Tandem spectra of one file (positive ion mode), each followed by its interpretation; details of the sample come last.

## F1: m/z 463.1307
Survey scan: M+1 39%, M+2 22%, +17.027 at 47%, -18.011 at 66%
VS [>70%]: 91.0579 [C4H11S+] | S [30-70%]: 223.0633, 225.0422, 299.0609 | M [10-30%]: 73.0477, 161.2073, 167.0543 [C6H12FO2S+], 188.9033, 192.0741, 273.3255, 311.8588
Best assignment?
Ion formula probably C23H22F3N2O3S+. Likely class: Organooxygen compounds. It comes off at 3.8 min.

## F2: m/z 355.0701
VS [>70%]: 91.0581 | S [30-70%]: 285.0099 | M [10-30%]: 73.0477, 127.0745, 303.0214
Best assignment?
Likely siloxane background ion. It comes off at 3.9 min.

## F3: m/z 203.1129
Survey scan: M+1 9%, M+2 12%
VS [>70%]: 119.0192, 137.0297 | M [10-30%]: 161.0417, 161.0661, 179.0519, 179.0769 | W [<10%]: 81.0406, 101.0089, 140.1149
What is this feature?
Reads as magnesium adduct ion (MgC8H19O4+). It comes off at 3.9 min.

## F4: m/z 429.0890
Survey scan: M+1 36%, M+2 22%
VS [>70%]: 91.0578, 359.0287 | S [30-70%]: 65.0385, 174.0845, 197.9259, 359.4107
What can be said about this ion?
Likely siloxane background ion. A better scan would help confirm this. It comes off at 3.8 min.

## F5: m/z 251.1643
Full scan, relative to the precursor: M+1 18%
VS [>70%]: 135.0804 [C9H11O+], 167.0557 | S [30-70%]: 75.0450 [C3H7O2+], 149.0233 | M [10-30%]: 117.0550 [C5H9O3+], 177.1264, 209.1021, 236.1897, 251.1640 [C15H23O3+ (precursor)]
Annotation?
Ion formula probably C15H23O3+. It comes off at 3.7 min.

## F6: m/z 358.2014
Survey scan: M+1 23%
VS [>70%]: 191.1068 [C12H15O2+ from *C(C)(C)c1ccc(OCC2CO2)cc1] | M [10-30%]: 135.0807 [C9H11O+], 161.0962 [C11H13O+] | W [<10%]: 123.1401, 144.1003
Best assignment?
[M+NH4]+ of C21H24O4, probably Bisphenol A diglycidyl ether, CC(C)(c1ccc(OCC2CO2)cc1)c1ccc(OCC2CO2)cc1. Likely class: Benzene and substituted derivatives. It comes off at 3.8 min.
Chance of each structure for C21H24O4 [M+NH4]+: 0.89 Bisphenol A diglycidyl ether, CC(C)(c1ccc(OCC2CO2)cc1)c1ccc(OCC2CO2)cc1 | 0.11 none of these

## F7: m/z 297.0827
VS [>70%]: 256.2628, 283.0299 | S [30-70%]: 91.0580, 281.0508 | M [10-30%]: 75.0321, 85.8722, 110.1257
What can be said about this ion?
Likely metal adduct ion. It comes off at 3.8 min.

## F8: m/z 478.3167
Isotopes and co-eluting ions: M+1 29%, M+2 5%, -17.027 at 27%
VS [>70%]: 209.1171 [C12H17O3+] | S [30-70%]: 135.0804 [C9H11O+] | M [10-30%]: 251.1637 [C15H23O3+] | W [<10%]: 55.9719, 75.9262, 88.1125, 162.9816
Which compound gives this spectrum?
Tentatively CC(C)OCC(O)COc1ccc(C(C)(C)c2ccc(OCC(O)COC(C)C)cc2)cc1 or a related isomer (C27H40O6, [M+NH4]+). Likely class: Benzene and substituted derivatives. It comes off at 3.7 min.
Chance of each structure for C27H40O6 [M+NH4]+: 0.41 CC(C)OCC(O)COc1ccc(C(C)(C)c2ccc(OCC(O)COC(C)C)cc2)cc1 | 0.59 none of these

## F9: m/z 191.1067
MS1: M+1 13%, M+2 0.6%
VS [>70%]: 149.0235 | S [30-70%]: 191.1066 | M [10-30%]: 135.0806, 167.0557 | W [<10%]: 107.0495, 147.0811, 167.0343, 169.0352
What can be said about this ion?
Composition C12H15O2+; not identified further. This ion alone may not settle the call. Some main peaks are unassigned, so the spectrum may be mixed. It comes off at 3.8 min.

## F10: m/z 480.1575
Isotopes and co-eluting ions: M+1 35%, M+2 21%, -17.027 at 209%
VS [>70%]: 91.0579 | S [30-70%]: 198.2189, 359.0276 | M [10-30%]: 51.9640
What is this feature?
Likely siloxane background ion. A better scan would help confirm this. It comes off at 3.8 min.

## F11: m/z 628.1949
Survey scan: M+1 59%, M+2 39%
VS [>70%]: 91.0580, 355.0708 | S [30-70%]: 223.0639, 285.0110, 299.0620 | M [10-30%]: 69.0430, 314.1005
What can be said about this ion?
Likely siloxane background ion. It comes off at 3.8 min.

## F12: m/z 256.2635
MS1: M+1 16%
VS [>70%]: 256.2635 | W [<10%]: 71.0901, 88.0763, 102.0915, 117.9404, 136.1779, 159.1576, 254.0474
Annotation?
Tentatively 4-Dodecylmorpholine, CCCCCCCCCCCCN1CCOCC1 or a related isomer (C16H33NO, [M+H]+). It comes off at 3.8 min.

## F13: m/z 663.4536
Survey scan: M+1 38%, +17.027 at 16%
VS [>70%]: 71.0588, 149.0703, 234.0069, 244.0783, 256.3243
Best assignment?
Ion formula probably C42H64O4P+. A better scan would help confirm this. Some main peaks are unassigned, so the spectrum may be mixed. It comes off at 3.7 min.

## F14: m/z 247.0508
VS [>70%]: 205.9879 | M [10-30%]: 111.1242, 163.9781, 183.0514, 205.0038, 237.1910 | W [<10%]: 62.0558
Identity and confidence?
Likely inorganic or metal-containing ion. A better scan would help confirm this. It comes off at 3.9 min.

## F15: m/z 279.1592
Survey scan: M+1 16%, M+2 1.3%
VS [>70%]: 149.0234 [C8H5O3+] | W [<10%]: 57.0708 [C4H9+], 71.0863 [C5H11+], 116.9860, 126.1034, 134.9962, 167.0331, 177.0435
Which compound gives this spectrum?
Tentatively MEHP, CCCCC(CC)COC(=O)c1ccccc1C(=O)O (C16H22O4, [M+H]+). Likely class: Benzene and substituted derivatives. It comes off at 3.8 min.
Chance of each structure for C16H22O4 [M+H]+: 0.55 MEHP, CCCCC(CC)COC(=O)c1ccccc1C(=O)O | 0.08 Dibutyl phthalate, CCCCOC(=O)c1ccccc1C(=O)OCCCC | 0.06 Octyl hydrogen phthalate, CCCCCCCCOC(=O)c1ccccc1C(=O)O | 0.04 Diisobutyl phthalate, CC(C)COC(=O)c1ccccc1C(=O)OCC(C)C | 0.27 none of these

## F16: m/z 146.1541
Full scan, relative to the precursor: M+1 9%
VS [>70%]: 146.1541 [C8H20NO+ (precursor)] | S [30-70%]: 86.0971 [C5H12N+ (C3H8O lost)], 100.1126 [C6H14N+ (C2H6O lost)], 104.1074 [C5H14NO+ (C3H6 lost)] | M [10-30%]: 58.0660 [C3H8N+ (C5H12O lost)], 69.9527, 82.0305, 84.0146, 128.1068
Annotation?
Ion C8H20NO+, likely [M+H]+ of C8H19NO; structure open. Likely class: Organonitrogen compounds. It comes off at 3.8 min.
Chance of each structure for C8H19NO [M+H]+: 0.31 N-ethyl-N-propylpropan-1-amine oxide, CCC[N+]([O-])(CC)CCC | 0.06 CCCC[N+](C)([O-])CCC (in silico) | 0.63 none of these

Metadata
Source: Homo sapiens
Instrument: Thermo Scientific Q Exactive Orbitrap
Time: 1 month after transplantation
Treatment: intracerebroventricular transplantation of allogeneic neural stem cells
Material: cerebrospinal fluid
Clinical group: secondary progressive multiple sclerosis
Method: lipidomics positive mode
Sample: time group: FU1
Data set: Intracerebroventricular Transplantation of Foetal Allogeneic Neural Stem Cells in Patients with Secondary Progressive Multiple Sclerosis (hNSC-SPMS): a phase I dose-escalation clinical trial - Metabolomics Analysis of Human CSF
